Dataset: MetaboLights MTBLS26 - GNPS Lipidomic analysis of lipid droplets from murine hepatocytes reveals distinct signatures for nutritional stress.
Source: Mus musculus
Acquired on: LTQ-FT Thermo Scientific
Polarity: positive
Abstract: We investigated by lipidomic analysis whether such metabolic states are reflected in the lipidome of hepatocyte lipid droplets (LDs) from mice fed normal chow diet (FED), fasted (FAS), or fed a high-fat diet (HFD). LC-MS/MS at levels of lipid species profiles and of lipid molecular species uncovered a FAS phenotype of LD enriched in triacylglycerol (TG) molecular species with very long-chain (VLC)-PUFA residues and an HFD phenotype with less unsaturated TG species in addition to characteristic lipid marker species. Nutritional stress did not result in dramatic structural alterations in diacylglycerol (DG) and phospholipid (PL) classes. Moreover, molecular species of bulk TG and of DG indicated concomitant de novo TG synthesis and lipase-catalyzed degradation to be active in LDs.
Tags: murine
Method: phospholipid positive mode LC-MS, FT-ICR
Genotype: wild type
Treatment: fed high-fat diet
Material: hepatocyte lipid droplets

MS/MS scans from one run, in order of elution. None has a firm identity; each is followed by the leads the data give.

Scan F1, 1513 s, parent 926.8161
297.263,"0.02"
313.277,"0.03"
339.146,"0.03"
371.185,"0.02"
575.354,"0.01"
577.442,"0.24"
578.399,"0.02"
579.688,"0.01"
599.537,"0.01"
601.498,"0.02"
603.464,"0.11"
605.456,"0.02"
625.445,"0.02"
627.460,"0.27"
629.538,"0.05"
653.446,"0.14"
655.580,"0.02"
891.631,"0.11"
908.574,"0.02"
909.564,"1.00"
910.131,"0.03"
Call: Best ion formula, uncertain: C59H108NO6+. Some main peaks are unassigned, so the spectrum may be mixed.

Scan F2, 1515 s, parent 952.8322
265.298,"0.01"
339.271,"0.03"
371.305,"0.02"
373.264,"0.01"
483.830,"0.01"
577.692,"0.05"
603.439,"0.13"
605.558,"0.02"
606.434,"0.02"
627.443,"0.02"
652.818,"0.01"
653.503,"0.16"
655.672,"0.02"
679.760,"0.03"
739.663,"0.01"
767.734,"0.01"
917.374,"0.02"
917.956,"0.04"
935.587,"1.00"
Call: Best ion formula, uncertain: C61H110NO6+. Some main peaks are unassigned, so the spectrum may be mixed.

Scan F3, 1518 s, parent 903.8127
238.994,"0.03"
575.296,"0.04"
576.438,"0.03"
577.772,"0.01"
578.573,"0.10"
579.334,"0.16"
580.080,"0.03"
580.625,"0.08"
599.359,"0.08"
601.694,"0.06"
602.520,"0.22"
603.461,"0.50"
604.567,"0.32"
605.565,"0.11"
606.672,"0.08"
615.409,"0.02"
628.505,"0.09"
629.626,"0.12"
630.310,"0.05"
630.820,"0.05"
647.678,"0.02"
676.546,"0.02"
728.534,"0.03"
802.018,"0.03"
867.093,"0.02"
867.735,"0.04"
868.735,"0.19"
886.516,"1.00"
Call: Best ion formula, uncertain: C57H108NO6+. The selected precursor is its M+1 isotope peak.

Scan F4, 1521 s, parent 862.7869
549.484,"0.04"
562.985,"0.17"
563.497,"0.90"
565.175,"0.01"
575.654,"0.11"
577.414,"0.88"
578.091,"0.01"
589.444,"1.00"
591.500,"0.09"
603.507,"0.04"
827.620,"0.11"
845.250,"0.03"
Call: Best ion formula, uncertain: C54H104NO6+. Some main peaks are unassigned, so the spectrum may be mixed.

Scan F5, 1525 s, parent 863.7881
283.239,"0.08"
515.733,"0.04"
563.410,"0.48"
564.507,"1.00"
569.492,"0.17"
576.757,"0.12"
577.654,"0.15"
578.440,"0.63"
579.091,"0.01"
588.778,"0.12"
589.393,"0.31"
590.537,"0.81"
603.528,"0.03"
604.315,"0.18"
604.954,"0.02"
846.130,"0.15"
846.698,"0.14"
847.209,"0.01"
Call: Best ion formula, uncertain: C54H104NO6+. The selected precursor is its M+1 isotope peak.

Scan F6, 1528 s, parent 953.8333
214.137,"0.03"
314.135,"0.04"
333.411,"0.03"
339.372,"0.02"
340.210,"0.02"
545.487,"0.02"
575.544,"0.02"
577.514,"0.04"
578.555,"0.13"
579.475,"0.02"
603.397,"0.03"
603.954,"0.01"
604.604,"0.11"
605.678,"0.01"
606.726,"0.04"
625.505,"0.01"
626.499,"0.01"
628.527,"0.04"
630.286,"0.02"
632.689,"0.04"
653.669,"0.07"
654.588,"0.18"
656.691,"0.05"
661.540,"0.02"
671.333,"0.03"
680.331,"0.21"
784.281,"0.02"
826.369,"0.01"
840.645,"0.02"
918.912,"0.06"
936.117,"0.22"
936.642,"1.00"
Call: Best ion formula, uncertain: C61H110NO6+. The selected precursor is its M+1 isotope peak.

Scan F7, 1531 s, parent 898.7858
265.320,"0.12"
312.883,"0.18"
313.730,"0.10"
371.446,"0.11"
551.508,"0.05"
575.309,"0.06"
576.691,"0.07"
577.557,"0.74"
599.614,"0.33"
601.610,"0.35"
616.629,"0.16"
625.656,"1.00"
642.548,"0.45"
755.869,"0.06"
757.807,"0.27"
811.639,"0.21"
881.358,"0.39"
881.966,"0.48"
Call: Best ion formula, uncertain: C57H104NO6+.
Peaks: 551.508 = C35H67O4+; 577.557 = C38H73O3+; 599.614 = C42H79O+; 625.656 = C41H85O3+; 642.548 = C41H72NO4+

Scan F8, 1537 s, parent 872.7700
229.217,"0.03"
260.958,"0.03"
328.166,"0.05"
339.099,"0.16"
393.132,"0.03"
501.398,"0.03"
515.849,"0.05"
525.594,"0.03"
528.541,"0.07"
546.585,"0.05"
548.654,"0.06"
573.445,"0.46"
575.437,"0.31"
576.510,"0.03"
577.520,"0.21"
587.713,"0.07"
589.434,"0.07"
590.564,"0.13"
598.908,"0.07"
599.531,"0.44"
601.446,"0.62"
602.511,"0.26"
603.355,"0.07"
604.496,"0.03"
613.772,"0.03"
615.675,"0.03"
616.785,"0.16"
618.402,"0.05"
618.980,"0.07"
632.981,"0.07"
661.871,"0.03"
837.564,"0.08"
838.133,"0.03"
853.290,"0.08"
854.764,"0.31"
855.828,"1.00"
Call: Best ion formula, uncertain: C55H102NO6+. Some main peaks are unassigned, so the spectrum may be mixed.

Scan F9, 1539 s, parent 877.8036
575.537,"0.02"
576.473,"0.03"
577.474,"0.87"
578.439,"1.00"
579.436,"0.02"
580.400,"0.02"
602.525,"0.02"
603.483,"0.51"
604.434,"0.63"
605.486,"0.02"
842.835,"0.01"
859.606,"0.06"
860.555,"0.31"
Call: Best ion formula, uncertain: C55H106NO6+. The selected precursor is its M+1 isotope peak.

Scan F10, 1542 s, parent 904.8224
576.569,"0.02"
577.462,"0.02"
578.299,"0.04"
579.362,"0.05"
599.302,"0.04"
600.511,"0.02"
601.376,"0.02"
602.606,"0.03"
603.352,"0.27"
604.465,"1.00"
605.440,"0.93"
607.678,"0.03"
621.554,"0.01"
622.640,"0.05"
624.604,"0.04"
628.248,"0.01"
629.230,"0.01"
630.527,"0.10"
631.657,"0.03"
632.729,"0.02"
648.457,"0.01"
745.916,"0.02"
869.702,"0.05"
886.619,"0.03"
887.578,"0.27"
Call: Best ion formula, uncertain: C57H108NO6+. The selected precursor is its M+2 isotope peak.

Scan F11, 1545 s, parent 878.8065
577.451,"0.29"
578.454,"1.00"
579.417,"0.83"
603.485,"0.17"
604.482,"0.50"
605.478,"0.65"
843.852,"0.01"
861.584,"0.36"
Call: Best ion formula, uncertain: C55H106NO6+. The selected precursor is its M+2 isotope peak.

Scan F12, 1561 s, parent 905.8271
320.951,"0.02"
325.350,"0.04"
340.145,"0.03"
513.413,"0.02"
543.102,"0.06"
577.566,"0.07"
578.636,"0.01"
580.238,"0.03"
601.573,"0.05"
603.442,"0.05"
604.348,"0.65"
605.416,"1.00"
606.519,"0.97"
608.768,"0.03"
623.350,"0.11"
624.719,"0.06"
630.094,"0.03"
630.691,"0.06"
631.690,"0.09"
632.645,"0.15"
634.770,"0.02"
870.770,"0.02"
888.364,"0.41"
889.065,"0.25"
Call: Best ion formula, uncertain: C57H110NO6+. The selected precursor is its M+1 isotope peak.

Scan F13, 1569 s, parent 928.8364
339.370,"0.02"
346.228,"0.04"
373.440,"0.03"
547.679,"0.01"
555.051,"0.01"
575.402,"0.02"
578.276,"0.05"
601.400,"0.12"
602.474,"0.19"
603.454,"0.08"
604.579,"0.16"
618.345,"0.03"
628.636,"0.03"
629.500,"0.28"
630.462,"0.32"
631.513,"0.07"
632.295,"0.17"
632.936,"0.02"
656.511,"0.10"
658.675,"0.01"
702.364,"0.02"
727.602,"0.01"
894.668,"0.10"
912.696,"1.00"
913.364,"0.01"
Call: Best ion formula, uncertain: C59H110NO6+. Some main peaks are unassigned, so the spectrum may be mixed.

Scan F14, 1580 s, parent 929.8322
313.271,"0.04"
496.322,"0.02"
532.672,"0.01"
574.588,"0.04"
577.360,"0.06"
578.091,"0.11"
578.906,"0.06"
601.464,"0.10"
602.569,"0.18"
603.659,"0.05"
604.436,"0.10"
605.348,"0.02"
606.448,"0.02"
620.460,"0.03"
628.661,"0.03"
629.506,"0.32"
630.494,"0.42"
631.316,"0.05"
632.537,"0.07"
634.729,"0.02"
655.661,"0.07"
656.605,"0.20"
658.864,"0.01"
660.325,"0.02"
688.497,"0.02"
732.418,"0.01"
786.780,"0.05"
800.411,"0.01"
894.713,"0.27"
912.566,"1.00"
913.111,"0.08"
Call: Best ion formula, uncertain: C59H110NO6+. The selected precursor is its M+1 isotope peak.

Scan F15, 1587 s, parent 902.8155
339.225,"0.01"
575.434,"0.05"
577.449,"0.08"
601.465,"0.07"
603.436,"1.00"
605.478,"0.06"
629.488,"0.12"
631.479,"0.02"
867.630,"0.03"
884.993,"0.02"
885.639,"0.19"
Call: Best ion formula, uncertain: C57H108NO6+. Some main peaks are unassigned, so the spectrum may be mixed.

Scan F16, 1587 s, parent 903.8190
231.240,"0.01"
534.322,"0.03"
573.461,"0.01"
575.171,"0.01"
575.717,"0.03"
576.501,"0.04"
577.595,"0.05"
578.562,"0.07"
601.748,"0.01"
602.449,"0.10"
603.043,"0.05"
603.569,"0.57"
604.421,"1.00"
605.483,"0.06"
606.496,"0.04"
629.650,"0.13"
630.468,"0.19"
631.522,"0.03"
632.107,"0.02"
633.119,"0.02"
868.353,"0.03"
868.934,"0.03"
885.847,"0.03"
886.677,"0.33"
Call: Best ion formula, uncertain: C57H108NO6+. The selected precursor is its M+1 isotope peak.
